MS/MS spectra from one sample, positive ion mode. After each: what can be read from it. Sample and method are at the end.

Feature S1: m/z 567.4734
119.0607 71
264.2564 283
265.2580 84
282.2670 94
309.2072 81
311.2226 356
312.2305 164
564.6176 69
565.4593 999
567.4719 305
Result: Tentative formulas, best first: C33H63N2O5+ (score 0.13, explains 55%). Fragments with one fitting formula: 119.0607 C7H7N2+. Observed at 11.3 min.

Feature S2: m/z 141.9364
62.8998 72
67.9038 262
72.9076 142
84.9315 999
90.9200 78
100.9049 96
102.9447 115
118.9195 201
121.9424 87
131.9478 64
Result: Likely inorganic or metal-containing ion. Observed at 12.4 min.

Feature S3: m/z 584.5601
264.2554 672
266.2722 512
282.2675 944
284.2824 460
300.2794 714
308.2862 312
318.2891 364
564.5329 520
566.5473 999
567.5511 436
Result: Neutral losses: H2O to 566.5473. Observed at 10.8 min.

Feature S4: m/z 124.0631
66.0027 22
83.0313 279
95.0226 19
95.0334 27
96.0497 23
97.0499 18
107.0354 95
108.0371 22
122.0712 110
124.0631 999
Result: Neutral losses: NH3 to 107.0354. Fragments with one fitting formula: 107.0354 C4H3N4+. Observed at 12.2 min.

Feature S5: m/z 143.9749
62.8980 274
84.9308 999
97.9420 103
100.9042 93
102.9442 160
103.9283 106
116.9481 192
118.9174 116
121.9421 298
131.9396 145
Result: Likely inorganic or metal-containing ion. Observed at 12.4 min.

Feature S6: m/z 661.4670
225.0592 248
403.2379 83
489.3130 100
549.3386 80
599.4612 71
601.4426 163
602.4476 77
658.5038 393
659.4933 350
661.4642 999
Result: Ion formula probably C37H66NaO8+. Observed at 10.2 min.

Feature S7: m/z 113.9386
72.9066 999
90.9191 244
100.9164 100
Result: Likely inorganic or metal-containing ion. Observed at 12.5 min.

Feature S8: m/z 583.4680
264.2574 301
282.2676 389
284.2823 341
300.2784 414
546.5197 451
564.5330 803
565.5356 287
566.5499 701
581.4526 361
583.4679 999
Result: Unassigned. Observed at 10.8 min.

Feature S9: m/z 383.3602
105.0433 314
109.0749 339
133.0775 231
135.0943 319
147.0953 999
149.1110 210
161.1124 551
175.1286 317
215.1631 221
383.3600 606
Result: Unassigned. Observed at 10.5 min.

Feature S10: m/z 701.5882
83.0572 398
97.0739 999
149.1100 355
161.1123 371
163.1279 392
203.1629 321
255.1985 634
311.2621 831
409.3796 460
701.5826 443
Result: Not annotated. Observed at 10.7 min.

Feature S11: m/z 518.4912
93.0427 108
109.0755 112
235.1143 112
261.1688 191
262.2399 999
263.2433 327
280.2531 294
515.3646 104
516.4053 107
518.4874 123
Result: Fragments with one fitting formula: 109.0755 C6H9N2+. Observed at 10.3 min.

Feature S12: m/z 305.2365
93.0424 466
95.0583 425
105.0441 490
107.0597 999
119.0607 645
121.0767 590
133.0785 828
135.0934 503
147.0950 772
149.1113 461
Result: Not annotated. Observed at 12.4 min.

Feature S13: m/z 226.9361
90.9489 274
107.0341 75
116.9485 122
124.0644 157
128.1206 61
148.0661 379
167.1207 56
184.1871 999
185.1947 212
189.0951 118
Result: Likely inorganic or metal-containing ion. A better scan would help confirm this. Observed at 12.2 min.

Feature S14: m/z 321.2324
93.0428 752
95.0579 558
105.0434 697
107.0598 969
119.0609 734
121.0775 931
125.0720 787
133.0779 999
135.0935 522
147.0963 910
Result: Fragments with one fitting formula: 119.0609 C7H7N2+, 107.0598 C6H7N2+. Observed at 12.3 min.

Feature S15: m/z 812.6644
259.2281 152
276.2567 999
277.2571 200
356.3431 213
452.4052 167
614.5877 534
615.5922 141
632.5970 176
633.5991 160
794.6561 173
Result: Ion formula probably C47H90NO9+. Observed at 11.2 min.

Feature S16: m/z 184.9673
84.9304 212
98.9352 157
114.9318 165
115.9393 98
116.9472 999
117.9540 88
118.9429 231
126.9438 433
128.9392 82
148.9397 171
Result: Likely inorganic or metal-containing ion. Observed at 12.3 min.

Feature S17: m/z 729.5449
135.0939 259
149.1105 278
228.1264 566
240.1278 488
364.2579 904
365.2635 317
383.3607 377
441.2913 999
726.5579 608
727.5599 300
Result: No confident match or formula. Observed at 10.5 min.

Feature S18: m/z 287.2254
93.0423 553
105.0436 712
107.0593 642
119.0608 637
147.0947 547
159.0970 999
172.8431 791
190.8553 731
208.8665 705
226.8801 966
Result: Fragments with one fitting formula: 119.0608 C7H7N2+. Observed at 12.5 min.

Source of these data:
Species: Sarcophyton glaucum
Instrument: maXis
Study design: Extracts of soft corals collected around an island in Indonesia were profiled by LC-MS/MS for molecular networking of diterpenoids such as cembranes. Samples are individual coral colonies plus reference samples, with no experimental intervention.
This injection: method: C18 reverse phase, ESI positive, maXis; material: soft coral, dried; extract: dichloromethane-methanol (1:1); setting: marine, 5-30 m depth
Data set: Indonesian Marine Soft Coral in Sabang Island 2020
